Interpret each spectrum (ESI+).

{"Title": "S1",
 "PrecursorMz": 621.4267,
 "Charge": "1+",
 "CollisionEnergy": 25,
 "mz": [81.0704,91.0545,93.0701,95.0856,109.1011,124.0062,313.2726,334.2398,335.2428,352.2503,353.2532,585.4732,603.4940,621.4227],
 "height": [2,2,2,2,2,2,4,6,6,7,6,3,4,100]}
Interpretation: Small ions: 109.1011 C8H13+, 95.0856 C7H11+, 93.0701 C7H9+, 91.0545 C7H7+, 81.0704 C6H9+. No formula scored well. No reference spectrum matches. Observed at 391 s.

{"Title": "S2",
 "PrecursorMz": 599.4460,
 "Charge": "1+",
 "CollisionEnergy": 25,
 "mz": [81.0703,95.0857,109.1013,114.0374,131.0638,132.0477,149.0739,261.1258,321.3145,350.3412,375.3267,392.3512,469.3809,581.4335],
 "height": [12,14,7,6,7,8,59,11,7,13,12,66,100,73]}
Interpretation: C33H63N2O5S+; most likely C33H62N2O5S as [M+H]+. No structure assigned. Likely class: Fatty Acyls. Estimated probability 0.87. Observed at 390 s.
Peaks: 81.0703: C6H9+; 95.0857: C7H11+; 109.1013: C8H13+; 114.0374: C5H8NS+; 131.0638: C5H11N2S+; 132.0477: C5H10NOS+; 149.0739: C5H13N2OS+; 321.3145: C22H41O+; 350.3412: C23H44NO+; 375.3267: C25H43O2+; 392.3512: C25H46NO2+; 581.4335: C33H61N2O4S+ loss of H2O
Candidates for C33H62N2O5S [M+H]+, with the chance of each: 19% CCCCCCCCC=CCCCCCCCCCCCC(=O)SCCNC(=O)CCNC(=O)C(O)C(C)(C)CO (in silico); 81% not listed

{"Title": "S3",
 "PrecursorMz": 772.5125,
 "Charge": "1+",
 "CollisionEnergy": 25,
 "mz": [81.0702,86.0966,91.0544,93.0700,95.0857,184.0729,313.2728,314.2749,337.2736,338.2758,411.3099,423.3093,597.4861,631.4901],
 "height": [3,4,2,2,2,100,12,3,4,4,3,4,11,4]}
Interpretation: A weak lead: PE 36:4;O2, C41H74NO10P, [M+H]+. Estimated probability 0.53. Observed at 419 s.
Peaks: 184.0729: C5H15NO4P+; 313.2728: C19H37O3+

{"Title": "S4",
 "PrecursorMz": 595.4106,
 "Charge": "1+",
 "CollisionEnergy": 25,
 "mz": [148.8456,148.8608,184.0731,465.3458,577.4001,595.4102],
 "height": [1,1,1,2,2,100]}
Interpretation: C31H60N2NaO5S+; most likely C31H60N2O5S as [M+Na]+. No structure assigned. Likely class: Fatty Acyls. This ion alone may not settle the call. Estimated probability 0.89. Observed at 388 s.
Peaks: 577.4001: C31H58N2NaO4S+ loss of H2O; 595.4102: C31H60N2NaO5S+ (precursor)

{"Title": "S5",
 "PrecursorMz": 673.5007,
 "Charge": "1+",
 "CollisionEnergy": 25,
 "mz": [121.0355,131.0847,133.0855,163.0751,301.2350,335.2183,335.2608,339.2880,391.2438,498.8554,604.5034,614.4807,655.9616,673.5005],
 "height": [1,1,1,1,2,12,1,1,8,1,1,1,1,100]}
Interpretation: Ion formula probably C39H70NaO7+. This ion alone may not settle the call. Observed at 397 s.

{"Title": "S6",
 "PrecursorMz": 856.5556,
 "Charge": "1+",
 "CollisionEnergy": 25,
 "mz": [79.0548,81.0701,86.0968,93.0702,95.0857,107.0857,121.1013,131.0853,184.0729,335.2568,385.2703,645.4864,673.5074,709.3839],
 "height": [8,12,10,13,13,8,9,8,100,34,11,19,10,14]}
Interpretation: Small ions: 131.0853 C10H11+, 121.1013 C9H13+, 107.0857 C8H11+, 95.0857 C7H11+, 93.0702 C7H9+, 86.0968 C5H12N+, 81.0701 C6H9+, 79.0548 C6H7+. No formula scored well. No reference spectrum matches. Observed at 405 s.

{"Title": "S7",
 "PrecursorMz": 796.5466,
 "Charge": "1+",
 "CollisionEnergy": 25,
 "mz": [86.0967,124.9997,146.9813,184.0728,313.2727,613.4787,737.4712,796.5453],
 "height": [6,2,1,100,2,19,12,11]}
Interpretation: Ion formula probably C42H80NNaO9P+. This ion alone may not settle the call. Estimated probability 0.73. Observed at 391 s.
Peaks: 86.0967: C5H12N+; 737.4712: C39H71NaO9P+ loss of C3H9N; 796.5453: C42H80NNaO9P+ (precursor)

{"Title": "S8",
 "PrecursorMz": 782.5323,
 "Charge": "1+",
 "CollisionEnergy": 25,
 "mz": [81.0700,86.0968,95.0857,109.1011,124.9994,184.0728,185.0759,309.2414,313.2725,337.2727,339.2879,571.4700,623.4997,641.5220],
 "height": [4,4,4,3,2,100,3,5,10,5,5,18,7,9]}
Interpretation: C43H77NO9P+; most likely C43H76NO9P as [M+H]+. No structure assigned. Likely class: Glycerophospholipids. Estimated probability 0.78. Observed at 413 s.
Peaks: 86.0968: C5H12N+; 184.0728: C5H15NO4P+; 337.2727: C21H37O3+; 623.4997: C34H72O7P+

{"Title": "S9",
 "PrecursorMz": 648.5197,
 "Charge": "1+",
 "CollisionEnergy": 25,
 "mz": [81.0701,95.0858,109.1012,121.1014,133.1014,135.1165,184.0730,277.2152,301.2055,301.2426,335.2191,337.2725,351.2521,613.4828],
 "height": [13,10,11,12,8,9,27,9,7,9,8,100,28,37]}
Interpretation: Ion formula probably C39H70NO6+. Estimated probability 0.77. Observed at 385 s.
Peaks: 81.0701: C6H9+; 95.0858: C7H11+; 109.1012: C8H13+; 121.1014: C9H13+; 133.1014: C10H13+; 135.1165: C10H15+; 184.0730: C9H12O4+•; 351.2521: C21H35O4+; 613.4828: C39H65O5+ loss of H2O + NH3

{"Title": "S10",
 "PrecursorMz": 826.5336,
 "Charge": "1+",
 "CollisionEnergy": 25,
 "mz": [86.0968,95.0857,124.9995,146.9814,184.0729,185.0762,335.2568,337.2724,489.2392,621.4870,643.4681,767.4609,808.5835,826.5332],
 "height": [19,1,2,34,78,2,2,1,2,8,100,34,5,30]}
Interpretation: C46H78NNaO8P+; most likely C46H78NO8P as [M+Na]+. No structure assigned. Likely class: Glycerophospholipids. This scan alone may not settle the call. Estimated probability 0.92. Observed at 418 s.
Peaks: 86.0968: C5H12N+; 146.9814: C2H5NaO4P+; 767.4609: C43H69NaO8P+ loss of C3H9N; 826.5332: C46H78NNaO8P+ (precursor)

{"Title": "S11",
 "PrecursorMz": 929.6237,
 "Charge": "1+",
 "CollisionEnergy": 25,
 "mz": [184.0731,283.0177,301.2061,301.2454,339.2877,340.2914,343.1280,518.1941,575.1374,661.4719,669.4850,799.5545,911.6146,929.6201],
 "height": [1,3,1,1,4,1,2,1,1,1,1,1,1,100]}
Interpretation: Mass differences fit H2O to 911.6146. No formula scored well. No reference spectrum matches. Observed at 390 s.

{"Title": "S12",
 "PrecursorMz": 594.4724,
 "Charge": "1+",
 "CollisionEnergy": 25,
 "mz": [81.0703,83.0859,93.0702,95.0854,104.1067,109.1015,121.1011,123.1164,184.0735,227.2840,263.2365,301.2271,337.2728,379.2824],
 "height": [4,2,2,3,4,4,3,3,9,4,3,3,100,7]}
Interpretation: Candidate ion formulas, none certain: C35H64NO6+ (83% of fragment height). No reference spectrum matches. Observed at 396 s.

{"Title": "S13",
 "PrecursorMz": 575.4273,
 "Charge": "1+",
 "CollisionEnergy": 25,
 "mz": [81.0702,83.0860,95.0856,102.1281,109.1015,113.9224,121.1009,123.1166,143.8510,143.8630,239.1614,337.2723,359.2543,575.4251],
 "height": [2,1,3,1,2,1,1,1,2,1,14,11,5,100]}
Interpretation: Small ions: 123.1166 C9H15+, 121.1009 C9H13+, 109.1015 C8H13+, 102.1281 C6H16N+, 95.0856 C7H11+, 83.0860 C6H11+, 81.0702 C6H9+. No formula scored well. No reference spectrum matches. Observed at 401 s.

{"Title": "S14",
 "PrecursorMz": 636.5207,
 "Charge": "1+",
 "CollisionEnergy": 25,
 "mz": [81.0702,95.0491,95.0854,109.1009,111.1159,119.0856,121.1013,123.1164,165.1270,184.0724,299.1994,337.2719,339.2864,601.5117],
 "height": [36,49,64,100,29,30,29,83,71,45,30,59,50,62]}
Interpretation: Small ions: 123.1164 C9H15+, 121.1013 C9H13+, 119.0856 C9H11+, 109.1009 C8H13+, 95.0854 C7H11+, 95.0491 C6H7O+, 81.0702 C6H9+. No formula scored well. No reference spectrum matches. Observed at 390 s.

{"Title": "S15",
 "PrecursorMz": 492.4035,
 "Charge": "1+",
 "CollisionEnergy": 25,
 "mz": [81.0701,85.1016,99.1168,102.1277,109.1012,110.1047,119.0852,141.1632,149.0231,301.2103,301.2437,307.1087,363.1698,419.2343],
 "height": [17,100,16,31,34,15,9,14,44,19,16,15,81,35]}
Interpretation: Ion formula probably C30H54NO4+. Estimated probability 0.68. Observed at 408 s.
Peaks: 81.0701: C6H9+; 85.1016: C6H13+; 99.1168: C7H15+; 109.1012: C8H13+; 119.0852: C9H11+; 141.1632: C10H21+; 149.0231: C8H5O3+

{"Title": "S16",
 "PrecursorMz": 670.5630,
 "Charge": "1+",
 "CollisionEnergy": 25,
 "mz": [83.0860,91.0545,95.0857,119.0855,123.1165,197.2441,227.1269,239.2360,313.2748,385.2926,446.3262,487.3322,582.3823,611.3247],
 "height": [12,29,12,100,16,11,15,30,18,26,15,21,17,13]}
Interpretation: Small ions: 123.1165 C9H15+, 119.0855 C9H11+, 95.0857 C7H11+, 91.0545 C7H7+, 83.0860 C6H11+. No formula scored well. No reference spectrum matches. Observed at 385 s.

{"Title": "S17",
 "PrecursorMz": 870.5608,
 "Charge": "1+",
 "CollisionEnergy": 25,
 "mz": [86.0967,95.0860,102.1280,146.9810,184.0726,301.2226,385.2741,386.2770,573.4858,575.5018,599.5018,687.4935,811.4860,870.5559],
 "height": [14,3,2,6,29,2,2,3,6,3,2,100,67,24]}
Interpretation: Likely the lipid PC 40:7;O (C48H82NO9P, [M+Na]+). This ion alone may not settle the call. Estimated probability 0.88. Observed at 390 s.
Peaks: 86.0967: C5H12N+; 184.0726: C9H12O4+•; 573.4858: C35H66NaO4+; 870.5559: C48H82NNaO9P+ (precursor)

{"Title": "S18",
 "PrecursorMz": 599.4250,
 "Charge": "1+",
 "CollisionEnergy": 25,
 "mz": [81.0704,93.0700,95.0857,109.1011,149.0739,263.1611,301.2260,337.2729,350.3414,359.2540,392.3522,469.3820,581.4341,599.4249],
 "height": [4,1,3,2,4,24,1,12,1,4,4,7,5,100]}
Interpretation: Small ions: 109.1011 C8H13+, 95.0857 C7H11+, 93.0700 C7H9+, 81.0704 C6H9+. Candidate ion formulas, none certain: C32H59N2O8+ (77% of fragment height). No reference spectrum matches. Observed at 394 s.

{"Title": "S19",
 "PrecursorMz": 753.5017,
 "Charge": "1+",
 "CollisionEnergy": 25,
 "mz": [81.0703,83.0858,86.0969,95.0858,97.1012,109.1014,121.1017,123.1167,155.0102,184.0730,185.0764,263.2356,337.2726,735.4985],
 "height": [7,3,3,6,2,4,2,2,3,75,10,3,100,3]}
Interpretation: Small ions: 95.0858 C7H11+, 81.0703 C6H9+. No formula scored well. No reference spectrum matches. Observed at 387 s.

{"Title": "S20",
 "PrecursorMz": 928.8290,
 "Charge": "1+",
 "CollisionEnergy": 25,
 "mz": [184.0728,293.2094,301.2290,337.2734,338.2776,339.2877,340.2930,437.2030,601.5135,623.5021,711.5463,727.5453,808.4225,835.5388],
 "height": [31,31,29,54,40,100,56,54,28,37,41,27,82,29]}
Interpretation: No formula scored well. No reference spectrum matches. Observed at 409 s.

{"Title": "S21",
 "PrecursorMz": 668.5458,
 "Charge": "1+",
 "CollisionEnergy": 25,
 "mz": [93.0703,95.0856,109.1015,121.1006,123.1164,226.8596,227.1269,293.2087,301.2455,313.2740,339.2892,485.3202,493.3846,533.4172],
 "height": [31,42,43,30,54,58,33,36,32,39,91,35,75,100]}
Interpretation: Small ions: 123.1164 C9H15+, 121.1006 C9H13+, 109.1015 C8H13+, 95.0856 C7H11+, 93.0703 C7H9+. No formula scored well. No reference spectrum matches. Observed at 394 s.

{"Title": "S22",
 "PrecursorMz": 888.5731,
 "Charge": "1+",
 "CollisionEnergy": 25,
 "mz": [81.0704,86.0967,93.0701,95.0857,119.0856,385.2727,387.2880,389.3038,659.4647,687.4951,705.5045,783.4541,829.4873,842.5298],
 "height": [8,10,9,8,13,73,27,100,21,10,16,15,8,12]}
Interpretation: The ion is C50H83NO10P+. Observed at 398 s.

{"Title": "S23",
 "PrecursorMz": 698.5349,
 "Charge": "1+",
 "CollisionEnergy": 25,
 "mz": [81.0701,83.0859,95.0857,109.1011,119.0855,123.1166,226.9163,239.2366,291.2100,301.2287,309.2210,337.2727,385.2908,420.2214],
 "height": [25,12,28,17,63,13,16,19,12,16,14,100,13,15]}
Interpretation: Ion formula probably C43H72NO6+. Estimated probability 0.66. Observed at 389 s.
Peaks: 81.0701: C6H9+; 83.0859: C6H11+; 95.0857: C7H11+; 109.1011: C8H13+; 119.0855: C9H11+; 123.1166: C9H15+; 239.2366: C16H31O+; 291.2100: C22H27+; 309.2210: C22H29O+

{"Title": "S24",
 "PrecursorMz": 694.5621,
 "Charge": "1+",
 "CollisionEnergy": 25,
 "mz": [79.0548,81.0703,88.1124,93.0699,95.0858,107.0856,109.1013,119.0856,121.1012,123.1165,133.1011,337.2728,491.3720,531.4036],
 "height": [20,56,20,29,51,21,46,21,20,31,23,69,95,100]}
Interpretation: Candidate ion formulas, none certain: C41H76NO7+ (91% of fragment height). Top candidate: [M+H]+ of C41H75NO7. Assuming C41H76NO7+: fragment formulas: 491.3720 C30H51O5+, 337.2728 C21H37O3+, 133.1011 C10H13+, 123.1165 C9H15+, 121.1012 C9H13+, 119.0856 C9H11+, 109.1013 C8H13+, 107.0856 C8H11+, 95.0858 C7H11+, 93.0699 C7H9+, 88.1124 C5H14N+, 81.0703 C6H9+, 79.0548 C6H7+. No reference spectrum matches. Observed at 407 s.

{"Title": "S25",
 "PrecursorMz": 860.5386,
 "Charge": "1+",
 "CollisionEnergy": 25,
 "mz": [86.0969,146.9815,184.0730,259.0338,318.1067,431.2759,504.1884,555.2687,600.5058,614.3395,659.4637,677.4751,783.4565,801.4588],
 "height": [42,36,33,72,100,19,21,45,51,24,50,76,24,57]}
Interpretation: Likely the lipid PS 40:5 (C46H80NO10P, [M+Na]+). This ion alone may not settle the call. Estimated probability 0.89. Observed at 409 s.
Peaks: 86.0969: C5H12N+; 146.9815: C2H5NaO4P+; 259.0338: C8H13NaO6P+; 504.1884: C24H34NaO8P+•; 555.2687: C26H45NaO9P+

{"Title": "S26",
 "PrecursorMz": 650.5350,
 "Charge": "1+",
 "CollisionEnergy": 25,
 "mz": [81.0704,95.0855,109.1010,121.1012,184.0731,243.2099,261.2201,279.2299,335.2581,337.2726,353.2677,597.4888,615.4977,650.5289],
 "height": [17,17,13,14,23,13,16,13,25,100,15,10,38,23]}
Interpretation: The ion is C39H72NO6+. Likely class: Glycerolipids. Estimated probability 0.99. Observed at 416 s.
Peaks: 81.0704: C6H9+; 95.0855: C7H11+; 109.1010: C8H13+; 121.1012: C9H13+; 184.0731: C9H12O4+•; 335.2581: C21H35O3+; 353.2677: C21H37O4+; 597.4888: C39H65O4+ loss of 2 H2O + NH3; 615.4977: C39H67O5+ loss of H2O + NH3; 650.5289: C39H72NO6+ (precursor)

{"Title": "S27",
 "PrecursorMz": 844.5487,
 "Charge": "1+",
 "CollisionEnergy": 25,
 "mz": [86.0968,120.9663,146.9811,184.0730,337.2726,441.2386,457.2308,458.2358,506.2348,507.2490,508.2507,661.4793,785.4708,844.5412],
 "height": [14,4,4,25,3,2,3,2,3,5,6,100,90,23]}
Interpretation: Likely the lipid PC 38:6;O (C46H80NO9P, [M+Na]+). Estimated probability 0.78. Observed at 405 s.
Peaks: 86.0968: C5H12N+; 146.9811: C2H5NaO4P+; 507.2490: C25H41NaO7P+; 785.4708: C43H71NaO9P+ loss of C3H9N; 844.5412: C46H80NNaO9P+ (precursor)

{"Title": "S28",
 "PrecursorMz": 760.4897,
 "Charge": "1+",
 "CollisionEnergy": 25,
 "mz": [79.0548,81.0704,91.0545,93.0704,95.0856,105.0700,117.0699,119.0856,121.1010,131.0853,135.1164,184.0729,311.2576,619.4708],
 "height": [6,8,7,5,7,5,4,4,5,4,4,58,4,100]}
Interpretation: The ion is C43H71NO8P+. Observed at 412 s.

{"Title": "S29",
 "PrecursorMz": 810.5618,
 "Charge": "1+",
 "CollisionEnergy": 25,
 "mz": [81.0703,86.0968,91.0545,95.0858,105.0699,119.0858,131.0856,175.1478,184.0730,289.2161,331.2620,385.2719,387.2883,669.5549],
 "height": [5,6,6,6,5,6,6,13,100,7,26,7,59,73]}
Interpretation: Ion formula probably C45H81NO9P+. Likely class: Glycerophospholipids. Estimated probability 0.74. Observed at 411 s.
Peaks: 81.0703: C6H9+; 86.0968: C5H12N+; 91.0545: C7H7+; 95.0858: C7H11+; 105.0699: C8H9+; 119.0858: C9H11+; 131.0856: C10H11+; 175.1478: C13H19+; 184.0730: C5H15NO4P+; 289.2161: C19H29O2+; 385.2719: C18H42O6P+; 387.2883: C25H39O3+

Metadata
Sample origin: Mus musculus
MS platform: Thermo Q Exactive Plus Orbitrap
Run details: material: liver; genotype: wild type; treatment: 24 h fasting, no NAC; method: positive mode, reversed phase C18; chromatography: Reversed phase; ACQUITY UPLC CSH C18 (100 x 2.1mm,1.7um)
Dataset: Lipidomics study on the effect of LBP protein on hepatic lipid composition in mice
